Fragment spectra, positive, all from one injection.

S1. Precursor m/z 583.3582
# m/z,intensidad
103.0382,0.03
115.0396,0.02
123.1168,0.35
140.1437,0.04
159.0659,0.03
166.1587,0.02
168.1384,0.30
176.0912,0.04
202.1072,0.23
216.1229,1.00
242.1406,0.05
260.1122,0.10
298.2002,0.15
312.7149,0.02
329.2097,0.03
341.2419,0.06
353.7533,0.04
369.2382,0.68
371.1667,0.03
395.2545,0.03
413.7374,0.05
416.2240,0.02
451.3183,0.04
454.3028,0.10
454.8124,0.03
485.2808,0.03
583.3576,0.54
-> Low-mass fragments fit 168.1384 C10H18NO+, 123.1168 C9H15+. Ranked ion formulas (unconfirmed): C30H51N2O9+, score 0.27. Retention 11.1 min.

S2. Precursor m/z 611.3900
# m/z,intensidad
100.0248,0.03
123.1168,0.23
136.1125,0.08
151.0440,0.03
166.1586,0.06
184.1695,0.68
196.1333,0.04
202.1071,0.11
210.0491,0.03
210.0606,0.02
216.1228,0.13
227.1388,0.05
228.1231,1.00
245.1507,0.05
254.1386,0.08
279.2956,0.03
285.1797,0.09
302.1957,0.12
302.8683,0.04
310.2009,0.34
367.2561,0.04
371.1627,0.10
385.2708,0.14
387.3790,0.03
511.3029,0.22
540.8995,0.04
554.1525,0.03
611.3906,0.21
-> Low-mass fragments fit 166.1586 C11H20N+, 136.1125 C9H14N+, 123.1168 C9H15+. Ranked ion formulas (unconfirmed): C32H55N2O9+, score 0.13. Retention 11.3 min.

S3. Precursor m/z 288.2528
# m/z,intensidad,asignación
106.0861,1.00,C4H12NO2+
227.2004,0.37,C14H27O2+ loss of C2H7NO
270.2422,0.05,C16H32NO2+ loss of H2O
288.2532,0.58,C16H34NO3+ (precursor)
-> [M+H]+ of C16H33NO3; probably Lauryl diethanolamide, CCCCCCCCCCCC(=O)N(CCO)CCO or a near isomer. Estimated probability 0.83. Retention 11.4 min.
Chance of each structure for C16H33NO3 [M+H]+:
- 0.45 Lauryl diethanolamide, CCCCCCCCCCCC(=O)N(CCO)CCO
- 0.55 not listed

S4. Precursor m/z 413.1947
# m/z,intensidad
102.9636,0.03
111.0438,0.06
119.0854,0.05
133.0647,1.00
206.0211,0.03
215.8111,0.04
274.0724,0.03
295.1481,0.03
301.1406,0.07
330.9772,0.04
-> Low-mass fragments fit 119.0854 C9H11+, 111.0438 C6H7O2+. Retention 11.5 min.

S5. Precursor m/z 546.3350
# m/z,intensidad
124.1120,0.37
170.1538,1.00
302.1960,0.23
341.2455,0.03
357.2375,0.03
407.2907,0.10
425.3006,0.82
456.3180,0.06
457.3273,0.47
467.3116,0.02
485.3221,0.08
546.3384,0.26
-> Low-mass fragments fit 170.1538 C10H20NO+, 124.1120 C8H14N+. Retention 11.5 min.

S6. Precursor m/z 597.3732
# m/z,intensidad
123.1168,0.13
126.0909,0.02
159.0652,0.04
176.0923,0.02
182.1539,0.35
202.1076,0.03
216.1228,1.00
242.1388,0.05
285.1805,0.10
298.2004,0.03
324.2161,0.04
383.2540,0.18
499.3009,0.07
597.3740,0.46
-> Ranked ion formulas (unconfirmed): C31H53N2O9+, score 0.53. Under C31H53N2O9+: peaks explained: 499.3009 C25H43N2O8+, 383.2540 C20H35N2O5+, 285.1805 C14H25N2O4+, 242.1388 C12H20NO4+, 216.1228 C10H18NO4+, 182.1539 C11H20NO+, 123.1168 C9H15+. Retention 11.8 min.

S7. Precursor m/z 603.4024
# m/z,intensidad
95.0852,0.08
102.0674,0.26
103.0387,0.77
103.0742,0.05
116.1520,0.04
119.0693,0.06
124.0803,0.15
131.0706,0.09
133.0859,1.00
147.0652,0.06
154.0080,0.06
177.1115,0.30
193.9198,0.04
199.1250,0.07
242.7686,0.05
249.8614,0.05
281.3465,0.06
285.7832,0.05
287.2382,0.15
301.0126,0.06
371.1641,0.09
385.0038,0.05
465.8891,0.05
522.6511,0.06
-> Low-mass fragments fit 133.0859 C6H13O3+, 131.0706 C6H11O3+, 103.0387 C4H7O3+, 95.0852 C7H11+. Possible markers: 133.0859 (polyethylene glycol unit). Retention 11.9 min.

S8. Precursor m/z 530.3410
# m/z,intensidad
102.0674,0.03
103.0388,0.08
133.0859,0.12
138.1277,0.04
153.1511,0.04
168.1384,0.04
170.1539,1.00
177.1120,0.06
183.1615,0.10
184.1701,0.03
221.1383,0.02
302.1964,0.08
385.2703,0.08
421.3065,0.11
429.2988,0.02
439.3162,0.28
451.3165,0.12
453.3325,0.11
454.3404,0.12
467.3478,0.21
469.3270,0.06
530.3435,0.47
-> Low-mass fragments fit 170.1539 C10H20NO+, 133.0859 C6H13O3+, 103.0388 C4H7O3+. Retention 12.9 min.

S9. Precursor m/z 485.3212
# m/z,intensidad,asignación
116.1069,1.00,C6H14NO+
123.1168,0.19,C9H15+
133.0859,0.02,
142.1227,0.05,C8H16NO+
198.1852,0.07,C12H24NO+
202.1074,0.02,
316.2120,0.03,
438.3214,0.07,
485.3219,0.79,C25H45N2O7+ (precursor)
-> Ion formula probably C25H45N2O7+. Estimated probability 0.76. Retention 13.8 min.

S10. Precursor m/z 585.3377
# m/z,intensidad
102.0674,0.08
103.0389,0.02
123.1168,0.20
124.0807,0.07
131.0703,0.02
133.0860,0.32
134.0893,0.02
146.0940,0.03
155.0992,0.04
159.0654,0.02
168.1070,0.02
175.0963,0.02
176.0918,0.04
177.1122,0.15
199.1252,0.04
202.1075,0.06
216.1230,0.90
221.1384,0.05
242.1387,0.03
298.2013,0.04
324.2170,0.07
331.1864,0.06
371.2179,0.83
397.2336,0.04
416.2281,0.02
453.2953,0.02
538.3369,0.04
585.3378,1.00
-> Low-mass fragments fit 133.0860 C6H13O3+, 123.1168 C9H15+. Possible markers: 133.0860 (polyethylene glycol unit). Ranked ion formulas (unconfirmed): C29H49N2O10+, score 0.27. Retention 14.0 min.

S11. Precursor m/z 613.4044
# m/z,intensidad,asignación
116.1069,0.71,C6H14NO+
123.1167,0.09,C9H15+
142.1227,0.04,C8H16NO+
166.1591,0.02,
198.1853,0.05,C12H24NO+
216.1230,0.19,C10H18NO4+
242.1388,0.02,
298.2011,0.15,C16H28NO4+
399.2855,0.08,C21H39N2O5+
416.2281,0.02,
481.3637,0.03,C27H49N2O5+
538.3375,0.03,C29H48NO8+ loss of C3H9NO
613.4052,1.00,C32H57N2O9+ (precursor)
-> Ion C32H57N2O9+, likely [M+H]+ of C32H56N2O9; structure open. Estimated probability 0.76. Retention 14.5 min.

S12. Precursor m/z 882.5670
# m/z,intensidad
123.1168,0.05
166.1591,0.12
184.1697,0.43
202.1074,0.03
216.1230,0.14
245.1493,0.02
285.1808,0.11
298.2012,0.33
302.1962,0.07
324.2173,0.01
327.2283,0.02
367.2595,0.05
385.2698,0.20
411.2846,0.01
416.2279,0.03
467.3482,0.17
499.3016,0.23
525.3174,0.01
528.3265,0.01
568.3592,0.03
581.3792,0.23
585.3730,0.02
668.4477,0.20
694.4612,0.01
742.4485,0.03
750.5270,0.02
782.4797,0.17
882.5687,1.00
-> Low-mass fragments fit 166.1591 C11H20N+, 123.1168 C9H15+. Retention 16.5 min.

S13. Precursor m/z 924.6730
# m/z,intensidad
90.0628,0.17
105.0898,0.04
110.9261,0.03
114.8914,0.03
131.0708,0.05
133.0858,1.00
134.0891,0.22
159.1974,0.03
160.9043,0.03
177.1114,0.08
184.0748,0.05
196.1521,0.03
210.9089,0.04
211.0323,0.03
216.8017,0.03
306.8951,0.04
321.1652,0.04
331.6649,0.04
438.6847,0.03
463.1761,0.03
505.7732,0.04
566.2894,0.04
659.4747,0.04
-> Low-mass fragments fit 133.0858 C6H13O3+, 131.0708 C6H11O3+. Possible markers: 133.0858 (polyethylene glycol unit). Retention 17.8 min.

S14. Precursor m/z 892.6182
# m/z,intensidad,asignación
103.0387,1.00,C4H7O3+
103.0754,0.03,
131.0702,0.13,C6H11O3+
133.0858,0.89,C6H13O3+
133.9483,0.03,
147.0651,0.29,C6H11O4+
163.0957,0.03,
175.0959,0.08,C8H15O4+
177.1123,0.20,C8H17O4+
184.0728,0.19,C9H12O4+•
191.0910,0.19,C8H15O5+
206.1609,0.02,
207.1210,0.03,
235.1158,0.05,
313.2754,0.04,
314.3752,0.02,
614.8258,0.02,
651.0634,0.02,
-> Ion formula probably C43H90NO17+. Estimated probability 0.69. Retention 17.9 min.

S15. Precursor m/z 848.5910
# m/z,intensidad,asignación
103.0386,0.98,C4H7O3+
103.0749,0.04,C5H11O2+
117.0902,0.03,
121.0852,0.04,
131.0701,0.14,C6H11O3+
133.0858,1.00,C6H13O3+
145.0497,0.04,
147.0650,0.31,C6H11O4+
163.0960,0.06,C7H15O4+
175.0966,0.08,C8H15O4+
177.1118,0.17,C8H17O4+
184.0731,0.25,C9H12O4+•
191.0912,0.22,C8H15O5+
221.1392,0.03,
235.1173,0.05,C10H19O6+
-> Ion formula probably C41H86NO16+. Estimated probability 0.69. Retention 18.0 min.
Chance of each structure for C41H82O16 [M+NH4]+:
- 0.05 CCCCCCCCCCCCCOCCOCCOCCOCCOCCOCCOCCOCCOCCOCCOCCOCCOCCOCC(=O)O (in silico)
- 0.05 CCCCCCCCCOCCOCCOCCOCCOCCOCCOCCOCCOCCOCCOCCOCCOCCOCC(=O)OC(C)(C)C (in silico)
- 0.03 CCCCCCCCCCCCCOC(=O)COCCOCCOCCOCCOCCOCCOCCOCCOCCOCCOCCOCCOCCO (in silico)
- 0.87 not listed

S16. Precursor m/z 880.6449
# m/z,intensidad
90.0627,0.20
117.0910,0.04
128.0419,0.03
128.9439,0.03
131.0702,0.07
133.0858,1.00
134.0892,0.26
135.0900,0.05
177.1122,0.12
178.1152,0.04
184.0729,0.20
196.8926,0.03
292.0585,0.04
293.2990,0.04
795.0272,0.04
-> Low-mass fragments fit 133.0858 C6H13O3+, 131.0702 C6H11O3+. Possible markers: 133.0858 (polyethylene glycol unit). Retention 18.0 min.

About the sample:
Sample origin: Papio anubis
MS platform: LTQ Orbitrap Velos (Thermo Scientific)
Material: fetal cardiac tissue
Dataset: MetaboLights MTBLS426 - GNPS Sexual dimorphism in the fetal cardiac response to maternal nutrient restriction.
Tags: Papio anubis
